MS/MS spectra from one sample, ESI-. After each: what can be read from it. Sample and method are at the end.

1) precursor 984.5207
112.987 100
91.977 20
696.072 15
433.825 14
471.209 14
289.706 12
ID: [M+CH3COO]- of C47H75NO17; best candidate, uncertain: Nystatin, CC1C=CC=CCCC=CC=CC=CC=CC(OC2OC(C)C(O)C(N)C2O)CC2OC(O)(CC(O)C(O)CCC(O)CC(O)CC(O)CC(=O)OC(C)C(C)C1O)CC(O)C2C(=O)O. Eluted at 7.2 min. CE 27.5.
Peaks: 112.987 = C4HO4-; 471.209 = C19H35O13-
Structure candidates for C47H75NO17 [M+CH3COO]-, most likely first: Nystatin, CC1C=CC=CCCC=CC=CC=CC=CC(OC2OC(C)C(O)C(N)C2O)CC2OC(O)(CC(O)C(O)CCC(O)CC(O)CC(O)CC(=O)OC(C)C(C)C1O)CC(O)C2C(=O)O: 0.56; other: 0.44

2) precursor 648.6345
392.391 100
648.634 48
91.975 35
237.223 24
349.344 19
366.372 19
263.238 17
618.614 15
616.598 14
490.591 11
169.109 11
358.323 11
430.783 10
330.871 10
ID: The ion is C42H82NO3-. A better scan would help confirm this. Eluted at 18.1 min. CE 27.5.

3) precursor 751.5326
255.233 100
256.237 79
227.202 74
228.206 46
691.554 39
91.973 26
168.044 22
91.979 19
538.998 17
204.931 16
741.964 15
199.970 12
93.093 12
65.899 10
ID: The ion is C39H77NO10P-. What was isolated is the M+1 isotope of that ion. Eluted at 8.5 min. CE 27.5.

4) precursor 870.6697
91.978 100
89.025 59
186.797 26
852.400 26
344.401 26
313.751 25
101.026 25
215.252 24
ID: Best ion formula, uncertain: C49H92NO11-. Some main peaks are unassigned, so the spectrum may be mixed. Eluted at 12.5 min. CE 27.5.

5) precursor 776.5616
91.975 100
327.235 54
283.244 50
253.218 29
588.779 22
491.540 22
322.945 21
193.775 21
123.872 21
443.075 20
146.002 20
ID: Best ion formula, uncertain: C45H79NO7P-. Another ion of the same compound would help confirm this. Eluted at 9.5 min. CE 27.5.

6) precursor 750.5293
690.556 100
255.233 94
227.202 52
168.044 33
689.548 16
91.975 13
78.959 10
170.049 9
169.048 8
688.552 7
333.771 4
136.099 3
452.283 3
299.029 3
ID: The ion is C39H77NO10P-. Likely class: Glycerophospholipids. The spectrum may be mixed. Eluted at 8.5 min. CE 27.5.
Peaks: 78.959 = O3P-; 168.044 = C4H11NO4P-; 227.202 = C14H27O2-; 255.233 = C16H31O2-

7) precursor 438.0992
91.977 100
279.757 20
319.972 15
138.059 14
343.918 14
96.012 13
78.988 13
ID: Candidate ion formulas, none certain: C24H21FNO2S2-, score 0.47. Eluted at 13.2 min. CE 27.5.

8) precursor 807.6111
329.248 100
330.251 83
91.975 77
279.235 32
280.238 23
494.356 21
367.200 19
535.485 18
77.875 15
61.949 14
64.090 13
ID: A weak lead: SM 39:1;O2, C44H89N2O6P, [M+Cl]-. Another ion of the same compound would help confirm this. Eluted at 15.1 min. CE 27.5.
Peaks: 279.235 = C18H31O2-; 329.248 = C22H33O2-; 494.356 = C26H54ClNO3P-

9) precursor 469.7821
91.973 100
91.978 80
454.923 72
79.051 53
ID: Likely inorganic or metal-containing ion. Eluted at 13.1 min. CE 27.5.

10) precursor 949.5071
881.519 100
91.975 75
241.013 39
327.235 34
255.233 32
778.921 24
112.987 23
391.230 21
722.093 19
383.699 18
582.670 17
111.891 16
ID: A weak lead: PI 38:6, C47H79O13P, [M-H+HCOONa]-. Another ion of the same compound would help confirm this. Eluted at 7.5 min. CE 27.5.
Peaks: 112.987 = C2H2NaO4-; 255.233 = C16H31O2-; 327.235 = C22H31O2-

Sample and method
Species: Mus musculus
MS platform: Thermo Q Exactive Orbitrap
Treatment: vehicle
Medium: control diet
Material: blood plasma
Sample: chromatography: Reversed phase; Thermo Acclaim C30 (150 x 2.1mm,3um); sample source: Plasma; diet: ctrl
Study: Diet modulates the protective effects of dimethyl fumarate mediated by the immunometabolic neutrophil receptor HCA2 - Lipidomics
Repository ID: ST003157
